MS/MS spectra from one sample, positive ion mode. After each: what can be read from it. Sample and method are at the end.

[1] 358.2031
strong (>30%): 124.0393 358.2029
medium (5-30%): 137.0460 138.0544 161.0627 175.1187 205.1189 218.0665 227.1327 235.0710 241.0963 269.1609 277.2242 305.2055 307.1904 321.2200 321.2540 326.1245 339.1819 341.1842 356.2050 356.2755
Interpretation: Tentative composition C21H28NO4+. A better scan would help confirm this. Eluted at 4.1 min.

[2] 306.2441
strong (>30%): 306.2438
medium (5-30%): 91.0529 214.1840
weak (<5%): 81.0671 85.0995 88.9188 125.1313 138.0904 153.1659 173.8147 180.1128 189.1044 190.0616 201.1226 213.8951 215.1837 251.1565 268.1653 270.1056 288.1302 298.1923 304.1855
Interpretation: Tentative composition C19H32NO2+. Eluted at 4.1 min.

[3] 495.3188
strong (>30%): 213.1240 [C10H17N2O3+]
medium (5-30%): 156.1373 184.1333 [C10H18NO2+] 214.1281 312.1916 [C15H26N3O4+ (C10H17NO2 lost)] 495.3133 [precursor]
weak (<5%): 86.0958 116.0711 124.9997 136.0723 139.1229 182.0811 [C9H12NO3+] 184.0761 [C12H10NO+] 201.1226 283.1984 313.2001 347.1220 349.1370 451.1682 452.7608 480.2798 493.2722
Interpretation: Tentative composition C25H43N4O6+. Confidence 0.67. Eluted at 4.1 min.

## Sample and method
Organism or sample type: Mus musculus
Acquired on: maXis
Preparation in this study: Feces extracted with ethanol-water (9:1), sulfadimethoxine internal standard; reverse-phase C18 LC-MS, ESI positive, maXis Impact HD.
Sample metadata: time: 6 months; treatment: high-fat diet; extract: ethanol-water (9:1); health: obese no IgA; genotype: Iga knockout; material: feces; antibiotics: none; method: reverse phase C18, ESI positive, maXis Impact HD; strain: C57Bl/6
Title: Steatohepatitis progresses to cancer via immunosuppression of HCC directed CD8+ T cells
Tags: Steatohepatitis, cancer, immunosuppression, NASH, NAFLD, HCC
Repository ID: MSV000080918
